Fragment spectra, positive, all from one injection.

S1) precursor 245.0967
strong (>30%): 181.098
medium (5-30%): 182.099 125.070 [C6H9N2O+] 114.054 [C5H8NO2+] 70.065 [C4H8N+]
weak (<5%): 102.058 81.974 [C3NS+]
What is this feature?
Tentatively Cyclo(L-Pro-OMet), C[S+]([O-])CCC1NC(=O)C2CCCN2C1=O or a related isomer (C10H16N2O3S, [M+H]+). Class: Carboxylic acids and derivatives. Eluted at 44 s.
Chance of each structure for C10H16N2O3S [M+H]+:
Cyclo(L-Pro-OMet), C[S+]([O-])CCC1NC(=O)C2CCCN2C1=O (60%)
something else (40%)

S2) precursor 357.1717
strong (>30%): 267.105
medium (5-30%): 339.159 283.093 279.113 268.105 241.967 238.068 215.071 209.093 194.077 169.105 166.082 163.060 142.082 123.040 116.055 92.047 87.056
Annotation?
Best ion formula, uncertain: C21H25O5+. This scan alone may not settle the call. Some main peaks are unassigned, so the spectrum may be mixed. Eluted at 192 s.

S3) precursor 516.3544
strong (>30%): 499.328 [C27H47O8+ (loss of NH3)] 373.188 [C18H29O8+] 291.235 [C19H31O2+] 241.144 [C13H21O4+] 135.084 121.064 [C8H9O+] 103.040 [C4H7O3+] 87.044 [C4H7O2+]
medium (5-30%): 248.205 247.211 235.117 [C10H19O6+] 221.122 191.092 [C8H15O5+] 149.097 [C10H13O+] 147.066 [C6H11O4+] 136.085 131.071 [C6H11O3+] 119.049 [C8H7O+] 105.074 105.041 93.071 [C7H9+] 71.086 [C5H11+]
Which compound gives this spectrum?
Tentatively CCCCCCCCCc1ccc(OCCOCCOCCOCCOCCOCC(=O)O)cc1 or a related isomer (C27H46O8, [M+NH4]+). This scan alone may not settle the call. Eluted at 248 s.
Chance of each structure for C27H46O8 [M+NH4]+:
CCCCCCCCCc1ccc(OCCOCCOCCOCCOCCOCC(=O)O)cc1 (34%)
CCC(C)CCC(CC)c1ccc(OCCOCCOCCOCCOCCOCC(=O)O)cc1 (7%)
something else (59%)

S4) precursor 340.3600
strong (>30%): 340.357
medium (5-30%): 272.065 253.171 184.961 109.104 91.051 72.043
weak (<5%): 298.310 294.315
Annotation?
Best ion formula, uncertain: C22H46NO+. This scan alone may not settle the call. Eluted at 338 s.

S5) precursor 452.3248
strong (>30%): 317.197 155.070 [C8H11O3+] 145.121 [C8H17O2+]
medium (5-30%): 435.294 [C22H43O8+ (loss of NH3)] 273.164 255.159 217.108 [C10H17O5+] 174.085 163.132 [C8H19O3+] 157.085 [C8H13O3+] 127.074 [C7H11O2+] 112.048 111.040 101.059 [C5H9O2+] 89.059 [C4H9O2+]
weak (<5%): 261.133
Which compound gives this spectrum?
Tentatively Bis[2-(2-butoxyethoxy)ethyl] hexandioate, CCCCOCCOCCOC(=O)CCCCC(=O)OCCOCCOCCCC (C22H42O8, [M+NH4]+). Eluted at 233 s.
Chance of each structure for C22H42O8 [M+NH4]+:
Bis[2-(2-butoxyethoxy)ethyl] hexandioate, CCCCOCCOCCOC(=O)CCCCC(=O)OCCOCCOCCCC (69%)
bis[2-[2-(2-methylpropoxy)ethoxy]ethyl] hexanedioate, CC(C)COCCOCCOC(=O)CCCCC(=O)OCCOCCOCC(C)C (7%)
bis[2-(2-butoxyethoxy)ethyl] 3-methylpentanedioate, CCCCOCCOCCOC(=O)CC(C)CC(=O)OCCOCCOCCCC (3%)
something else (21%)

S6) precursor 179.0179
strong (>30%): 159.009 101.002 [C2H6NaOS+ (loss of C2H6OS)]
medium (5-30%): 144.978 143.983 142.972 109.996 100.962 97.008
weak (<5%): 158.863
Best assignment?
Best ion formula, uncertain: C4H12NaO2S2+. This scan alone may not settle the call. Eluted at 73 s.

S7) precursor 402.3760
strong (>30%): 402.374 [precursor] 150.090 [C9H12NO+]
medium (5-30%): 133.090 132.972 116.052 105.070 [C8H9+]
weak (<5%): 338.934 280.885 258.908 166.075 134.077 132.078 117.056 106.073 105.046 93.064 79.053 [C6H7+]
What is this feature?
Best ion formula, uncertain: C27H48NO+. This scan alone may not settle the call. Eluted at 347 s.
Chance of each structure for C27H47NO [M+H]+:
N-octadecyl-3-phenylpropanamide, CCCCCCCCCCCCCCCCCCNC(=O)CCc1ccccc1 (11%)
CCCCCCCCCCCCCCCCCCNC(=O)c1ccc(CC)cc1 (in silico) (7%)
something else (82%)

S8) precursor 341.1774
strong (>30%): 267.103 [C17H15O3+ (loss of C4H10O)] 91.054 [C7H7+]
medium (5-30%): 323.165 [C21H23O3+ (loss of H2O)] 268.106 189.056 [C11H9O3+]
weak (<5%): 209.098 [C15H13O+]
Annotation?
Tentatively COc1cc(CCc2ccccc2)c(C(=O)O)c(O)c1CC=C(C)C or a related isomer (C21H24O4, [M+H]+). Class: Stilbenes. Eluted at 252 s.
Chance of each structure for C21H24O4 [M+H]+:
COc1cc(CCc2ccccc2)c(C(=O)O)c(O)c1CC=C(C)C (48%)
COc1c(CC=C(C)C)c(O)cc(CCc2ccccc2)c1C(=O)O (12%)
something else (40%)

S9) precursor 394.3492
strong (>30%): 394.348 [precursor] 134.096 [C9H12N+]
medium (5-30%): 323.263 322.250 [C23H32N+ (loss of C5H12)]
weak (<5%): 252.176 [C18H22N+] 251.171 229.050 135.098
Which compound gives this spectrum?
Tentatively DODPA, CC(C)(C)CC(C)(C)c1ccc(Nc2ccc(C(C)(C)CC(C)(C)C)cc2)cc1 (C28H43N, [M+H]+). Class: Benzene and substituted derivatives. Eluted at 340 s.
Chance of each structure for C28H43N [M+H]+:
DODPA, CC(C)(C)CC(C)(C)c1ccc(Nc2ccc(C(C)(C)CC(C)(C)C)cc2)cc1 (69%)
CCCCCC(C)(C)c1ccc(Nc2ccc(C(C)(C)CCCCC)cc2)cc1 (12%)
CCC(C)(C)C(C)(C)c1ccc(Nc2ccc(C(C)(C)C(C)(C)CC)cc2)cc1 (4%)
something else (15%)

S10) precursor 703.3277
strong (>30%): 364.164 363.157 345.149 307.095
medium (5-30%): 688.334 670.314 546.019 365.152 363.050 361.203 346.162 342.130 308.105 300.161 296.173 282.104 265.095 [C10H17O8+] 229.225 201.054 187.075 149.030 133.100
Best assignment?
Tentatively COc1cc(CCc2ccccc2)c(C(=O)O)c(O)c1CC=C(C)C or a related isomer (C21H24O4, [2M+Na]+). Class: Stilbenes. Another ion of the same compound would help confirm this. Eluted at 253 s.

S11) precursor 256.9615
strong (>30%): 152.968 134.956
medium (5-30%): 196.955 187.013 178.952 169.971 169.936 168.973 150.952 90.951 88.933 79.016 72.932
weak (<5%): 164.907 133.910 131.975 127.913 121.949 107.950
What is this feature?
Reads as inorganic or metal-containing ion. This scan alone may not settle the call. Eluted at 479 s.

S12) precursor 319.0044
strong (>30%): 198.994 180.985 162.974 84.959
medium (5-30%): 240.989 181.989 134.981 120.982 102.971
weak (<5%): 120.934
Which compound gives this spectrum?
Reads as inorganic or metal-containing ion. Eluted at 480 s.

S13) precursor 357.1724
strong (>30%): 321.149 [C21H21O3+ (loss of 2 H2O)]
medium (5-30%): 322.157 306.125 291.119 288.108 279.095 267.097 243.109 221.104 215.072 [C13H11O3+] 209.103 201.045 197.099 183.082 [C13H11O+] 178.884 166.073 91.055 [C7H7+] 77.037 [C6H5+]
weak (<5%): 271.289 203.108 [C13H15O2+] 181.100 [C14H13+] 173.096 [C12H13O+]
Which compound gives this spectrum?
Best ion formula, uncertain: C21H25O5+. This scan alone may not settle the call. Eluted at 214 s.

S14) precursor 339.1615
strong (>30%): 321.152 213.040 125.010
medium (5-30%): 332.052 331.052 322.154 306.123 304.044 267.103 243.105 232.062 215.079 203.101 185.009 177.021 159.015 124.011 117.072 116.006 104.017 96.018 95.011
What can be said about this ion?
Best ion formula, uncertain: C21H23O4+. This scan alone may not settle the call. Some main peaks are unassigned, so the spectrum may be mixed. Eluted at 213 s.

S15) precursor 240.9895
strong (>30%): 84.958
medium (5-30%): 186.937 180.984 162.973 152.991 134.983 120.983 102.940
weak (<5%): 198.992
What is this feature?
Reads as inorganic or metal-containing ion. Eluted at 475 s.

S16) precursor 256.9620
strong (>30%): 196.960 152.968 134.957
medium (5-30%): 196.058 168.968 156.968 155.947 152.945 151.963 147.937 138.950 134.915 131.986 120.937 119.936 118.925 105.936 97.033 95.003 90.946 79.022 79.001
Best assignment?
Reads as inorganic or metal-containing ion. This scan alone may not settle the call. Eluted at 477 s.

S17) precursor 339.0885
strong (>30%): 321.079 [C19H13O5+ (loss of H2O)] 293.081 [C18H13O4+ (loss of CH2O2)] 255.072
medium (5-30%): 322.082 297.074 [C17H13O5+ (loss of C2H2O)] 297.038 [C16H9O6+ (loss of C3H6)] 296.964 294.059 279.066 [C17H11O4+ (loss of C2H4O2)] 278.061 277.002 251.067 247.078 [C17H11O2+ (loss of C2H4O4)] 232.037 219.087 219.048 218.085 211.044 210.036 179.087 [C14H11+] 152.985 145.068
What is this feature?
Ion C19H15O6+, likely [M+H]+ of C19H14O6; structure open. Class: Angucyclines. Eluted at 175 s.
Chance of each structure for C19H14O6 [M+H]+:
Rabelomycin, CC1(O)CC(=O)c2c(cc(O)c3c2C(=O)c2cccc(O)c2C3=O)C1 (22%)
11-hydroxytetrangomycin, CC1(O)CC(=O)c2c(ccc3c2C(=O)c2c(O)ccc(O)c2C3=O)C1 (10%)
something else (68%)

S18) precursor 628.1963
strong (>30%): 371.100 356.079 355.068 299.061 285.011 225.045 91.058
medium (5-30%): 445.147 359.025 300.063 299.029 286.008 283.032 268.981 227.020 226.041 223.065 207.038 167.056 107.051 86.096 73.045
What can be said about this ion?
Reads as siloxane background ion. Eluted at 304 s.

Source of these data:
Acquired on: Maxis II HD Bruker q-TOF
Preparation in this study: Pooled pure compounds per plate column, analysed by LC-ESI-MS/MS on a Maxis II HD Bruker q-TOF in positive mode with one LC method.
Study design: A spectral library of natural product standards from the NIH NGC collection, analysed by untargeted LC-MS/MS in positive ionization mode. Each run is a pooled well of pure compounds from a 96-well plate, so there are no experimental groups to compare.
Run type: standard
Material: 3-methyl-2,3,6,7,8,8a-hexahydropyrrolo[1,2-a]pyrazine-1,4-dione
Title: NIH NGC Natural Products 2406 Standards analyzed by untargeted LC-MS/MS in positive ionization mode - part 1
Tags: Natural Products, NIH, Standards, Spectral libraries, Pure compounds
